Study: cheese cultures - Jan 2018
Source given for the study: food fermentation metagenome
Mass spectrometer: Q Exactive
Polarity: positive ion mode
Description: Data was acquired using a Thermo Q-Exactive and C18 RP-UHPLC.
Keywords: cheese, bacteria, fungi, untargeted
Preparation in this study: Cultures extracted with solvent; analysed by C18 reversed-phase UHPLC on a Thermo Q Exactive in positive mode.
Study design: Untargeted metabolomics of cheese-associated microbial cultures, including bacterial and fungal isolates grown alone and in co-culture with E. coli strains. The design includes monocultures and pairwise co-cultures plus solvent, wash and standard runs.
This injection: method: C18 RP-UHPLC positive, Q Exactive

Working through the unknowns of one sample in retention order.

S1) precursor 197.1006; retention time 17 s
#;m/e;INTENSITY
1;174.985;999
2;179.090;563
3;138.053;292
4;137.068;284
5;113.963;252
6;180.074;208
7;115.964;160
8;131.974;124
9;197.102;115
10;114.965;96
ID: Likely formula C6H14N4O2 ([M+Na]+, ion C6H14N4NaO2+). Some main peaks are unassigned, so the spectrum may be mixed.

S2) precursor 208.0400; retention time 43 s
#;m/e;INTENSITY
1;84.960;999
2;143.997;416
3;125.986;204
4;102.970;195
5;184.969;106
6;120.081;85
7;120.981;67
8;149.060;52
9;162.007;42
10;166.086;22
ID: Reads as calcium adduct ion (CaC7H10N3O2+). (p = 0.80)

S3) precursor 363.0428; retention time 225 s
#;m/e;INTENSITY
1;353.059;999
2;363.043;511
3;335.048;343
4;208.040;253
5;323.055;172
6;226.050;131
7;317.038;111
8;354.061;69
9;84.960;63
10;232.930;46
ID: Neutral losses: CO to 335.048, CH2O2 to 317.038. No confident formula. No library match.

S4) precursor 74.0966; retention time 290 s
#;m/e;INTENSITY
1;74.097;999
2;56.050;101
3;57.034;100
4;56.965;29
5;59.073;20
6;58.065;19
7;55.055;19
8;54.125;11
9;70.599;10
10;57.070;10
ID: Likely formula C4H11N ([M+H]+, ion C4H12N+).

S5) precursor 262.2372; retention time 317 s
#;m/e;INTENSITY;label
1;262.237;999;C14H32NO3+ (precursor)
2;214.216;371;C13H28NO+ (loss of CH4O2)
3;122.081;92;C4H12NO3+ (loss of C10H20)
4;74.060;76;C3H8NO+ (loss of C11H24O2)
5;88.075;58;C4H10NO+ (loss of C10H22O2)
6;56.050;44;C3H6N+
7;90.976;44;
8;58.065;38;C3H8N+
9;118.086;35;C5H12NO2+ (loss of C9H20O)
10;57.070;32;C4H9+
ID: Tentatively N,N-bis(2-hydroxyethyl)decan-1-amine oxide, CCCCCCCCCC[N+]([O-])(CCO)CCO or a related isomer (C14H31NO3, [M+H]+). (p = 0.64).
Ranked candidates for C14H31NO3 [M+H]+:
  N,N-bis(2-hydroxyethyl)decan-1-amine oxide, CCCCCCCCCC[N+]([O-])(CCO)CCO (0.64)
  none of these (0.36)

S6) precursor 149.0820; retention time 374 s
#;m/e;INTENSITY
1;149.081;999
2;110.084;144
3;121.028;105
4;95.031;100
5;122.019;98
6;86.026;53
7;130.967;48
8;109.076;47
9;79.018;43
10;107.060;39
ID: Tentative composition C7H9N4+. The call may need more than this one scan.

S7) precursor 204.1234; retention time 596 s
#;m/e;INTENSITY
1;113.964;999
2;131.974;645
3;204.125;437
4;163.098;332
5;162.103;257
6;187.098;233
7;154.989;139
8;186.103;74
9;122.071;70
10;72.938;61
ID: Tentative composition C10H14N5+. This scan alone may not settle the call.

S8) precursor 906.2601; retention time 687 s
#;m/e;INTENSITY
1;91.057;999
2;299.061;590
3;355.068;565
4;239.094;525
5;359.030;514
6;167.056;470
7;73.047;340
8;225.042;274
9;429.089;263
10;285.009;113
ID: Reads as siloxane background ion. (p = 0.95)

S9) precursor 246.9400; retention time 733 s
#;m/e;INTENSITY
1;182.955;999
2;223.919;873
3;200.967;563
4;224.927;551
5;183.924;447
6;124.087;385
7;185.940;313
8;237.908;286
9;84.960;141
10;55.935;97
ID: Reads as inorganic or metal-containing ion. (p = 0.80)
